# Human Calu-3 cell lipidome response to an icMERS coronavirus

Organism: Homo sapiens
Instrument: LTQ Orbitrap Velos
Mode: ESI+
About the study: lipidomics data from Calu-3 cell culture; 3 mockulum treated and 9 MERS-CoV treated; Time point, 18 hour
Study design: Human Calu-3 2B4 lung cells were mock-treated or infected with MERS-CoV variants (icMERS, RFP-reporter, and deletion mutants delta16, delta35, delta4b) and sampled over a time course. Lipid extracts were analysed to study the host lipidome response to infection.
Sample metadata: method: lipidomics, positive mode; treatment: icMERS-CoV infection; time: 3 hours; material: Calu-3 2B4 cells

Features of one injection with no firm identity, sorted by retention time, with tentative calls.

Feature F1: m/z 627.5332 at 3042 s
91.0539 19 C7H7+
93.0695 12 C7H9+
95.0852 32 C7H11+
97.1008 12 C7H13+
105.0696 18 C8H9+
107.0853 8 C8H11+
109.1009 20 C8H13+
119.0854 23 C9H11+
121.1009 11 C9H13+
123.1168 11 C9H15+
131.0852 8 C10H11+
133.1011 19 C10H13+
147.1167 7 C11H15+
203.1794 21 C15H23+
264.2681 7
341.3046 100 C21H41O3+
395.3153 10 C24H43O4+
627.5342 42 precursor
ID: Best ion formula, uncertain: C41H71O4+.

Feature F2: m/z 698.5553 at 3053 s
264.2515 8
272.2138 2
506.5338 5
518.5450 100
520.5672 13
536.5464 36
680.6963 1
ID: Likely inorganic or metal-containing ion.

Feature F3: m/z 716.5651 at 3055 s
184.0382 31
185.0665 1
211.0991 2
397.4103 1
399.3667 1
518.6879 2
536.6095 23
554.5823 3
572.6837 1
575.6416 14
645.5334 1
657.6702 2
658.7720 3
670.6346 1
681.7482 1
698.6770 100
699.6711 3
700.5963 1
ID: Best ion formula, uncertain: C40H78NO9+. This scan alone may not settle the call. Some main peaks are unassigned, so the spectrum may be mixed.

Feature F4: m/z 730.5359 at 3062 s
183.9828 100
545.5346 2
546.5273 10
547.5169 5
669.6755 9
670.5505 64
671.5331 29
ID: Best ion formula, uncertain: C40H77NO8P+. This scan alone may not settle the call. Some main peaks are unassigned, so the spectrum may be mixed.

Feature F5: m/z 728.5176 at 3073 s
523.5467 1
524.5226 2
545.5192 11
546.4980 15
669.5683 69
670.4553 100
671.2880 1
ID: Best ion formula, uncertain: C38H76NNaO8P+. Class: Glycerophospholipids.

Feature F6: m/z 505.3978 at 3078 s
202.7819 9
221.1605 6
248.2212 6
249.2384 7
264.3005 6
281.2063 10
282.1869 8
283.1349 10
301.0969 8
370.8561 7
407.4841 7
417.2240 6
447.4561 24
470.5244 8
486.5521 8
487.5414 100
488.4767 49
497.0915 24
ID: Best ion formula, uncertain: C30H53N2O4+. This scan alone may not settle the call. Some main peaks are unassigned, so the spectrum may be mixed.

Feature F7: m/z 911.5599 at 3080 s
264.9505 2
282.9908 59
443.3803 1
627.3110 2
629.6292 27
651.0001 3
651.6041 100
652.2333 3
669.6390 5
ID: Probably PI 38:3, C47H85O13P, as [M+Na]+. This scan alone may not settle the call.

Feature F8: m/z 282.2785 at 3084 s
95.0852 9 C7H11+
97.1009 14 C7H13+
100.0755 6 C5H10NO+
109.1010 7 C8H13+
111.0803 6 C7H11O+
111.1167 11 C8H15+
114.0912 11 C6H12NO+
121.1011 7 C9H13+
128.1070 9 C7H14NO+
135.1169 12 C10H15+
139.1117 5 C9H15O+
142.1227 7 C8H16NO+
149.1325 10 C11H17+
163.1481 7
177.1638 6
247.2421 36 C18H31+
265.2525 31 C18H33O+
282.2792 100 precursor
ID: Tentatively the lipid FA 18:1 amide (C18H35NO, [M+H]+).
